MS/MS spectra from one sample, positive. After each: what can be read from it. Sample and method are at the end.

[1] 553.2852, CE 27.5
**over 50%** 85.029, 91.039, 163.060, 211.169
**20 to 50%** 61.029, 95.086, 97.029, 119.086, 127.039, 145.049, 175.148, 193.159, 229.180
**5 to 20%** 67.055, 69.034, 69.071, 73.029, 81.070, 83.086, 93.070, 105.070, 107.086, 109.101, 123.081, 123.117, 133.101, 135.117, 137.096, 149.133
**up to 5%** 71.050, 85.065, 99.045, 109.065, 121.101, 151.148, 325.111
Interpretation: C25H45O13+; most likely C25H44O13 as [M+H]+. No structure assigned.
Fragment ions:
- 229.180: C13H25O3+
- 211.169: C13H23O2+
- 193.159: C13H21O+
- 175.148: C13H19+
- 163.060: C6H11O5+
- 151.148: C11H19+
- 149.133: C11H17+
- 145.049: C6H9O4+
- 137.096: C9H13O+
- 135.117: C10H15+
- 133.101: C10H13+
- 127.039: C6H7O3+
- 123.117: C9H15+
- 123.081: C8H11O+
- 121.101: C9H13+
- 119.086: C9H11+
- 109.101: C8H13+
- 107.086: C8H11+
- 105.070: C8H9+
- 97.029: C5H5O2+
- 95.086: C7H11+
- 93.070: C7H9+
- 91.039: C3H7O3+
- 85.029: C4H5O2+
- 83.086: C6H11+
- 81.070: C6H9+
- 73.029: C3H5O2+
- 71.050: C4H7O+
- 69.071: C5H9+
- 69.034: C4H5O+
- 67.055: C5H7+
- 61.029: C2H5O2+

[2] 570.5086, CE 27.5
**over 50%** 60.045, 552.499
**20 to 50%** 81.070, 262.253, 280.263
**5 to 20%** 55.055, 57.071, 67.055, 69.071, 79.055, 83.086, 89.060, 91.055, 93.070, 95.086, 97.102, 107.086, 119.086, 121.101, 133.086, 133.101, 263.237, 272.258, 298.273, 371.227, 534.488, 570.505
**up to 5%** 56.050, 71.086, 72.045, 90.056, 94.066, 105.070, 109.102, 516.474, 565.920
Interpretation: C34H68NO5+; most likely C34H67NO5 as [M+H]+. No structure assigned.
Fragment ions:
- 570.505: C34H68NO5+ (precursor)
- 552.499: C34H66NO4+ loss of H2O
- 534.488: C34H64NO3+ loss of 2 H2O
- 298.273: C18H36NO2+
- 280.263: C18H34NO+
- 272.258: C16H34NO2+
- 263.237: C18H31O+
- 262.253: C18H32N+
- 133.101: C10H13+
- 121.101: C9H13+
- 119.086: C9H11+
- 109.102: C8H13+
- 107.086: C8H11+
- 105.070: C8H9+
- 97.102: C7H13+
- 95.086: C7H11+
- 94.066: C6H8N+
- 93.070: C7H9+
- 91.055: C7H7+
- 83.086: C6H11+
- 81.070: C6H9+
- 79.055: C6H7+
- 71.086: C5H11+
- 69.071: C5H9+
- 67.055: C5H7+
- 60.045: C2H6NO+
- 57.071: C4H9+
- 55.055: C4H7+

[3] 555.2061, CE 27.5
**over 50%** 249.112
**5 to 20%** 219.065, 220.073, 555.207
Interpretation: Tentative composition C26H35O13+.
Fragment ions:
- 555.207: C26H35O13+ (precursor)
- 249.112: C14H17O4+
- 220.073: C12H12O4+•
- 219.065: C12H11O4+

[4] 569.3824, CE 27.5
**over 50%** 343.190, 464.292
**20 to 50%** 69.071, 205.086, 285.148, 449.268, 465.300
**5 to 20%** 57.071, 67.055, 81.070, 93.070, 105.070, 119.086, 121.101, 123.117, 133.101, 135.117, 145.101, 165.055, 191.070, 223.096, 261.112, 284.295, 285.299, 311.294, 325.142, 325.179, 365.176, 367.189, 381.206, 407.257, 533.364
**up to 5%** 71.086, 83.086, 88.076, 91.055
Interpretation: Tentative composition C35H53O6+.
Fragment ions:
- 533.364: C35H49O4+ loss of 2 H2O
- 465.300: C30H41O4+
- 464.292: C30H40O4+•
- 381.206: C24H29O4+
- 343.190: C21H27O4+
- 311.294: C20H39O2+
- 285.148: C18H21O3+
- 261.112: C15H17O4+
- 223.096: C12H15O4+
- 205.086: C12H13O3+
- 191.070: C11H11O3+
- 165.055: C9H9O3+
- 145.101: C11H13+
- 135.117: C10H15+
- 133.101: C10H13+
- 123.117: C9H15+
- 121.101: C9H13+
- 119.086: C9H11+
- 105.070: C8H9+
- 93.070: C7H9+
- 91.055: C7H7+
- 83.086: C6H11+
- 81.070: C6H9+
- 71.086: C5H11+
- 69.071: C5H9+
- 67.055: C5H7+
- 57.071: C4H9+

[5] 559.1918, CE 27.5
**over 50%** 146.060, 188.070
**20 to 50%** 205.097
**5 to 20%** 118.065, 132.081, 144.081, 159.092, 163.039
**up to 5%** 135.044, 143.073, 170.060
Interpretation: Low-mass fragments fit 159.092 C10H11N2+, 144.081 C10H10N+, 132.081 C9H10N+, 118.065 C8H8N+. Ranked ion formulas (unconfirmed): C27H31N2O11+, score 0.17. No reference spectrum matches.

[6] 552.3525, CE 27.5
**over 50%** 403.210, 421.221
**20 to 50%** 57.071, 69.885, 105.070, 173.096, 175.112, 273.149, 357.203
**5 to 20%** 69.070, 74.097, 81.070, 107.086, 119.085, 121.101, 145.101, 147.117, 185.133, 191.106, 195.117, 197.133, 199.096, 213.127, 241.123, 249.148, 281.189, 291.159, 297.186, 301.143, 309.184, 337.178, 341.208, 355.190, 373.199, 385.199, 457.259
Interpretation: C30H50NO8+; most likely C30H46O8 as [M+NH4]+. No structure assigned.
Fragment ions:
- 457.259: C27H37O6+ loss of C3H13NO2
- 421.221: C23H33O7+
- 297.186: C20H25O2+
- 291.159: C17H23O4+
- 273.149: C17H21O3+
- 249.148: C15H21O3+
- 241.123: C16H17O2+
- 213.127: C15H17O+
- 199.096: C10H15O4+
- 197.133: C15H17+
- 195.117: C15H15+
- 191.106: C12H15O2+
- 185.133: C14H17+
- 175.112: C12H15O+
- 173.096: C12H13O+
- 147.117: C11H15+
- 145.101: C11H13+
- 121.101: C9H13+
- 119.085: C9H11+
- 107.086: C8H11+
- 105.070: C8H9+
- 81.070: C6H9+
- 69.070: C5H9+
- 57.071: C4H9+

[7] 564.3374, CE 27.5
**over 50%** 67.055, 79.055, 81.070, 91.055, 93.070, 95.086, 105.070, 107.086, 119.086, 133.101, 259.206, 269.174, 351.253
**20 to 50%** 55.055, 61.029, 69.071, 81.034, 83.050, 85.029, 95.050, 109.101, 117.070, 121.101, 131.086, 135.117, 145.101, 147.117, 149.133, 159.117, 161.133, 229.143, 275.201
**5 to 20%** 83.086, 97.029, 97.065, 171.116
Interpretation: C27H50NO11+; most likely C27H46O11 as [M+NH4]+. No structure assigned.
Fragment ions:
- 351.253: C21H35O4+
- 275.201: C18H27O2+
- 269.174: C15H25O4+
- 259.206: C18H27O+
- 229.143: C12H21O4+
- 171.116: C13H15+
- 161.133: C12H17+
- 159.117: C12H15+
- 149.133: C11H17+
- 147.117: C11H15+
- 145.101: C11H13+
- 135.117: C10H15+
- 133.101: C10H13+
- 131.086: C10H11+
- 121.101: C9H13+
- 119.086: C9H11+
- 117.070: C9H9+
- 109.101: C8H13+
- 107.086: C8H11+
- 105.070: C8H9+
- 97.065: C6H9O+
- 97.029: C5H5O2+
- 95.086: C7H11+
- 95.050: C6H7O+
- 93.070: C7H9+
- 91.055: C7H7+
- 85.029: C4H5O2+
- 83.086: C6H11+
- 83.050: C5H7O+
- 81.070: C6H9+
- 81.034: C5H5O+
- 79.055: C6H7+
- 69.071: C5H9+
- 67.055: C5H7+
- 61.029: C2H5O2+
- 55.055: C4H7+

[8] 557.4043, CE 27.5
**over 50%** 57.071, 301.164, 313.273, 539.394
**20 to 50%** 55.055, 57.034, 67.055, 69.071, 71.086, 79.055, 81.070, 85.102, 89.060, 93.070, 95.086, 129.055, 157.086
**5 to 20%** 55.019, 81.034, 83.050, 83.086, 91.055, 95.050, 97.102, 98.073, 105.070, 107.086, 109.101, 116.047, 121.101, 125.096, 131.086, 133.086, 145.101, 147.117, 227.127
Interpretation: Tentative composition C31H57O8+.
Fragment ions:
- 539.394: C31H55O7+ loss of H2O
- 313.273: C19H37O3+
- 301.164: C15H25O6+
- 227.127: C12H19O4+
- 157.086: C8H13O3+
- 147.117: C11H15+
- 145.101: C11H13+
- 131.086: C10H11+
- 129.055: C6H9O3+
- 125.096: C8H13O+
- 121.101: C9H13+
- 109.101: C8H13+
- 107.086: C8H11+
- 105.070: C8H9+
- 97.102: C7H13+
- 95.086: C7H11+
- 95.050: C6H7O+
- 93.070: C7H9+
- 91.055: C7H7+
- 85.102: C6H13+
- 83.086: C6H11+
- 83.050: C5H7O+
- 81.070: C6H9+
- 81.034: C5H5O+
- 79.055: C6H7+
- 71.086: C5H11+
- 69.071: C5H9+
- 67.055: C5H7+
- 57.071: C4H9+
- 57.034: C3H5O+
- 55.055: C4H7+
- 55.019: C3H3O+

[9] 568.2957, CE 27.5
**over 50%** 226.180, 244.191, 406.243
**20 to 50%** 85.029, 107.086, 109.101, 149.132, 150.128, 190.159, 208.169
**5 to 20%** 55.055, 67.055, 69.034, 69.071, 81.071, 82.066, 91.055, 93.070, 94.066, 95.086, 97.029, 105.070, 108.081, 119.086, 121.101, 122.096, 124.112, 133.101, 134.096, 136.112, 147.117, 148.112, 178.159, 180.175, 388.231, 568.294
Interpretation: Tentatively the lipid Hex2Cer 13:1;O2 (C25H45NO13, [M+H]+).
Fragment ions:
- 568.294: C25H46NO13+ (precursor)
- 406.243: C19H36NO8+
- 244.191: C13H26NO3+
- 226.180: C13H24NO2+
- 208.169: C13H22NO+
- 190.159: C13H20N+
- 180.175: C12H22N+
- 178.159: C12H20N+
- 150.128: C10H16N+
- 149.132: C11H17+
- 148.112: C10H14N+
- 147.117: C11H15+
- 136.112: C9H14N+
- 134.096: C9H12N+
- 133.101: C10H13+
- 124.112: C8H14N+
- 122.096: C8H12N+
- 121.101: C9H13+
- 119.086: C9H11+
- 109.101: C8H13+
- 108.081: C7H10N+
- 107.086: C8H11+
- 105.070: C8H9+
- 97.029: C5H5O2+
- 95.086: C7H11+
- 94.066: C6H8N+
- 93.070: C7H9+
- 91.055: C7H7+
- 85.029: C4H5O2+
- 82.066: C5H8N+
- 81.071: C6H9+
- 69.071: C5H9+
- 69.034: C4H5O+
- 67.055: C5H7+
- 55.055: C4H7+

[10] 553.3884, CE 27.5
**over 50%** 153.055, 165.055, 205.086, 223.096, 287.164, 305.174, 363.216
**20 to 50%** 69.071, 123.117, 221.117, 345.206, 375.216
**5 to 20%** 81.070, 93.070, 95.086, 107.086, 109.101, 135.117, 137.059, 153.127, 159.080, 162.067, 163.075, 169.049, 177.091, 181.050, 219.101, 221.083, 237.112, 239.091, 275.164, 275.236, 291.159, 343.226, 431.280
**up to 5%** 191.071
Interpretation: C35H53O5+; most likely C35H52O5 as [M+H]+. No structure assigned. Class: Prenol lipids.
Fragment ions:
- 431.280: C26H39O5+
- 375.216: C22H31O5+
- 363.216: C21H31O5+
- 345.206: C21H29O4+
- 343.226: C22H31O3+
- 305.174: C18H25O4+
- 291.159: C17H23O4+
- 287.164: C18H23O3+
- 275.164: C17H23O3+
- 239.091: C12H15O5+
- 237.112: C13H17O4+
- 223.096: C12H15O4+
- 221.117: C13H17O3+
- 219.101: C13H15O3+
- 205.086: C12H13O3+
- 191.071: C11H11O3+
- 181.050: C9H9O4+
- 177.091: C11H13O2+
- 169.049: C8H9O4+
- 165.055: C9H9O3+
- 163.075: C10H11O2+
- 159.080: C11H11O+
- 153.127: C10H17O+
- 153.055: C8H9O3+
- 137.059: C8H9O2+
- 135.117: C10H15+
- 123.117: C9H15+
- 109.101: C8H13+
- 107.086: C8H11+
- 95.086: C7H11+
- 93.070: C7H9+
- 81.070: C6H9+
- 69.071: C5H9+

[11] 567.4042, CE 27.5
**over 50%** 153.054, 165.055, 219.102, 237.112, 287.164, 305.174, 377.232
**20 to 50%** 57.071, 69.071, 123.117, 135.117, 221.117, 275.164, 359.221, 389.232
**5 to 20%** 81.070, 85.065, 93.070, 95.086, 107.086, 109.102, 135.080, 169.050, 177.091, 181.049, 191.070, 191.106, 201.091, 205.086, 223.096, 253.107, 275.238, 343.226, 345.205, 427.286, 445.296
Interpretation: Tentative composition C36H55O5+.
Fragment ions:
- 445.296: C27H41O5+
- 427.286: C27H39O4+
- 389.232: C23H33O5+
- 377.232: C22H33O5+
- 359.221: C22H31O4+
- 345.205: C21H29O4+
- 305.174: C18H25O4+
- 287.164: C18H23O3+
- 275.238: C19H31O+
- 275.164: C17H23O3+
- 253.107: C13H17O5+
- 237.112: C13H17O4+
- 223.096: C12H15O4+
- 221.117: C13H17O3+
- 219.102: C13H15O3+
- 205.086: C12H13O3+
- 201.091: C13H13O2+
- 191.106: C12H15O2+
- 191.070: C11H11O3+
- 181.049: C9H9O4+
- 177.091: C11H13O2+
- 169.050: C8H9O4+
- 165.055: C9H9O3+
- 153.054: C8H9O3+
- 135.117: C10H15+
- 135.080: C9H11O+
- 123.117: C9H15+
- 109.102: C8H13+
- 107.086: C8H11+
- 95.086: C7H11+
- 93.070: C7H9+
- 85.065: C5H9O+
- 81.070: C6H9+
- 69.071: C5H9+
- 57.071: C4H9+

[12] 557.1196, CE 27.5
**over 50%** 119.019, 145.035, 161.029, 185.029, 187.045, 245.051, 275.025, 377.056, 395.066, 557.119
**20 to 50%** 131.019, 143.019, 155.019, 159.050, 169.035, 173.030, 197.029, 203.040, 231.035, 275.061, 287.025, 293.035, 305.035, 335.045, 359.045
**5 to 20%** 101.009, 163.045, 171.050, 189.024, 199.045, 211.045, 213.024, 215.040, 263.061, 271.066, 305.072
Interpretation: Losses from the precursor: C6H10O5 to 395.066, C6H12O6 to 377.056. Formula: undetermined. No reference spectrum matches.

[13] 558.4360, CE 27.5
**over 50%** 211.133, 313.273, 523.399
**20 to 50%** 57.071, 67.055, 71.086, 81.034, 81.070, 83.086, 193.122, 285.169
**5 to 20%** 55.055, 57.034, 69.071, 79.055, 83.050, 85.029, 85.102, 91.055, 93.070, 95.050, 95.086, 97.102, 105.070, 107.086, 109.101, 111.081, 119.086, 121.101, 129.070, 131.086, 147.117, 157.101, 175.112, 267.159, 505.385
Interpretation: Tentative composition C31H60NO7+.
Fragment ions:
- 523.399: C31H55O6+ loss of H2O + NH3
- 313.273: C19H37O3+
- 285.169: C15H25O5+
- 267.159: C15H23O4+
- 211.133: C12H19O3+
- 193.122: C12H17O2+
- 175.112: C12H15O+
- 157.101: C12H13+
- 147.117: C11H15+
- 131.086: C10H11+
- 129.070: C10H9+
- 121.101: C9H13+
- 119.086: C9H11+
- 111.081: C7H11O+
- 109.101: C8H13+
- 107.086: C8H11+
- 105.070: C8H9+
- 97.102: C7H13+
- 95.086: C7H11+
- 95.050: C6H7O+
- 93.070: C7H9+
- 91.055: C7H7+
- 85.102: C6H13+
- 85.029: C4H5O2+
- 83.086: C6H11+
- 83.050: C5H7O+
- 81.070: C6H9+
- 81.034: C5H5O+
- 79.055: C6H7+
- 71.086: C5H11+
- 69.071: C5H9+
- 67.055: C5H7+
- 57.071: C4H9+
- 57.034: C3H5O+
- 55.055: C4H7+

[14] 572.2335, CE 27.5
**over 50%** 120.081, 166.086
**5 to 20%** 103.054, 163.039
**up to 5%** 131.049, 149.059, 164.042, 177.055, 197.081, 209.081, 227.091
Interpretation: Tentative composition C26H38NO13+.
Fragment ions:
- 209.081: C11H13O4+
- 166.086: C9H12NO2+
- 163.039: C9H7O3+
- 120.081: C8H10N+
- 103.054: C8H7+

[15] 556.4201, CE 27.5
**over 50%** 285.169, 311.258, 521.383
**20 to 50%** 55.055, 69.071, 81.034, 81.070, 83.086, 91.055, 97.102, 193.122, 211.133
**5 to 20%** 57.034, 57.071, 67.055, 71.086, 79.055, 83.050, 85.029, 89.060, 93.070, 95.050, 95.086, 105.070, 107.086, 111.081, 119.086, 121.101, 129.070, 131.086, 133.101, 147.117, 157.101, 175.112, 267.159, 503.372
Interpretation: Tentative composition C31H58NO7+.
Fragment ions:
- 521.383: C31H53O6+ loss of H2O + NH3
- 503.372: C31H51O5+ loss of 2 H2O + NH3
- 311.258: C19H35O3+
- 285.169: C15H25O5+
- 267.159: C15H23O4+
- 211.133: C12H19O3+
- 193.122: C12H17O2+
- 175.112: C12H15O+
- 157.101: C12H13+
- 147.117: C11H15+
- 133.101: C10H13+
- 131.086: C10H11+
- 129.070: C10H9+
- 121.101: C9H13+
- 119.086: C9H11+
- 111.081: C7H11O+
- 107.086: C8H11+
- 105.070: C8H9+
- 97.102: C7H13+
- 95.086: C7H11+
- 95.050: C6H7O+
- 93.070: C7H9+
- 91.055: C7H7+
- 85.029: C4H5O2+
- 83.086: C6H11+
- 83.050: C5H7O+
- 81.070: C6H9+
- 81.034: C5H5O+
- 79.055: C6H7+
- 71.086: C5H11+
- 69.071: C5H9+
- 67.055: C5H7+
- 57.071: C4H9+
- 57.034: C3H5O+
- 55.055: C4H7+

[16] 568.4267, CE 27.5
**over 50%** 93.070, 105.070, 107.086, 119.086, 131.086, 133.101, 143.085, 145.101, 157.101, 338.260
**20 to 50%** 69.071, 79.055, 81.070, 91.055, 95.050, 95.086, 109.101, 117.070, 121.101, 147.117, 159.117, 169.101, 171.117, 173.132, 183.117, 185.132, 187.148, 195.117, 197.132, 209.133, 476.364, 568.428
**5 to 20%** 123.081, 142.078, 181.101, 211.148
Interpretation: Low-mass fragments fit 173.132 C13H17+, 171.117 C13H15+, 169.101 C13H13+, 159.117 C12H15+, 157.101 C12H13+, 147.117 C11H15+, 145.101 C11H13+, 143.085 C11H11+, 133.101 C10H13+, 131.086 C10H11+, 123.081 C8H11O+, 121.101 C9H13+, 119.086 C9H11+, 117.070 C9H9+, 109.101 C8H13+, 107.086 C8H11+, 105.070 C8H9+, 95.086 C7H11+, 95.050 C6H7O+, 93.070 C7H9+, 91.055 C7H7+, 81.070 C6H9+, 79.055 C6H7+, 69.071 C5H9+. Commonly read as 91.055 (benzyl or tropylium), though other structures fit. Ranked ion formulas (unconfirmed): C36H59NO2P+, score 0.13. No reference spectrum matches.

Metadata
Study organism: Hypericum longistylum
Instrument: Q Exactive
Study: Reference metabolome of Hypericum longistylum, several tissues, redundant spectra removed
